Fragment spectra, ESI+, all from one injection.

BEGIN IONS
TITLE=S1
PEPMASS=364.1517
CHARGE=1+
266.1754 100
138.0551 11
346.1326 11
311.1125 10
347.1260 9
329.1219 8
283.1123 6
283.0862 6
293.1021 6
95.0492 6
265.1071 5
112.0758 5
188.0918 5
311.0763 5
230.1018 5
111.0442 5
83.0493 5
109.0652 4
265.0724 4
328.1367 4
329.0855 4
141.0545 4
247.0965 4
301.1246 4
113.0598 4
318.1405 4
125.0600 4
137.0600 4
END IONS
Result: Best ion formula, uncertain: C17H22N3O6+. This ion alone may not settle the call. Retention 2.5 min.

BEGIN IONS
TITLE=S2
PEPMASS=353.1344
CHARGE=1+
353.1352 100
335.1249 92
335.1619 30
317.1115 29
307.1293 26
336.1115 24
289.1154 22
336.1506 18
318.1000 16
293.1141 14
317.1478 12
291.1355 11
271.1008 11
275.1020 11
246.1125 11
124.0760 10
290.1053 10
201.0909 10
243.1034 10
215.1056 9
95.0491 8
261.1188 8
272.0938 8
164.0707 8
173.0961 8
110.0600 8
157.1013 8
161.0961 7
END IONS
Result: Best ion formula, uncertain: C16H21N2O7+. Confidence 0.60. Retention 2.6 min.
Peaks:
  m/z 95.0491 C6H7O+
  m/z 110.0600 C6H8NO+
  m/z 124.0760 C7H10NO+
  m/z 157.1013 C12H13+
  m/z 161.0961 C11H13O+
  m/z 164.0707 C9H10NO2+
  m/z 173.0961 C12H13O+
  m/z 201.0909 C13H13O2+
  m/z 246.1125 C14H16NO3+
  m/z 275.1020 C14H15N2O4+ (loss of C2H6O3)
  m/z 289.1154 C12H19NO7+•
  m/z 293.1141 C14H17N2O5+ (loss of C2H4O2)
  m/z 307.1293 C15H19N2O5+ (loss of CH2O2)
  m/z 335.1249 C16H19N2O6+ (loss of H2O)
  m/z 353.1352 C16H21N2O7+ (precursor)

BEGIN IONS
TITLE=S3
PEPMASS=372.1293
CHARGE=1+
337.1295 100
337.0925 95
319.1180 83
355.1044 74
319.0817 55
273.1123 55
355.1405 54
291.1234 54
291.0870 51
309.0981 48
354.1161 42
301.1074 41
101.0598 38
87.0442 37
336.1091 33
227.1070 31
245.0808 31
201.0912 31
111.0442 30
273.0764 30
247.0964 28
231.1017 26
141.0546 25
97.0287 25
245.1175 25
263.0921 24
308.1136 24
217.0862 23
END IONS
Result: Ion formula C16H22NO9+; adduct and structure open. Confidence 1.00. Retention 2.5 min.
Peaks:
  m/z 87.0442 C4H7O2+
  m/z 97.0287 C5H5O2+
  m/z 101.0598 C5H9O2+
  m/z 111.0442 C6H7O2+
  m/z 141.0546 C7H9O3+
  m/z 201.0912 C13H13O2+
  m/z 217.0862 C13H13O3+
  m/z 227.1070 C15H15O2+
  m/z 231.1017 C14H15O3+
  m/z 245.0808 C14H13O4+
  m/z 245.1175 C15H17O3+
  m/z 247.0964 C14H15O4+
  m/z 263.0921 C14H15O5+
  m/z 273.0764 C15H13O5+ (loss of CH9NO4)
  m/z 291.0870 C15H15O6+ (loss of CH7NO3)
  m/z 308.1136 C15H18NO6+ (loss of CH2O2 + H2O)
  m/z 319.0817 C16H15O7+ (loss of 2 H2O + NH3)
  m/z 337.0925 C16H17O8+ (loss of H2O + NH3)

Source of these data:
Source given for the study: environmental samples
MS platform: Q Exactive
Study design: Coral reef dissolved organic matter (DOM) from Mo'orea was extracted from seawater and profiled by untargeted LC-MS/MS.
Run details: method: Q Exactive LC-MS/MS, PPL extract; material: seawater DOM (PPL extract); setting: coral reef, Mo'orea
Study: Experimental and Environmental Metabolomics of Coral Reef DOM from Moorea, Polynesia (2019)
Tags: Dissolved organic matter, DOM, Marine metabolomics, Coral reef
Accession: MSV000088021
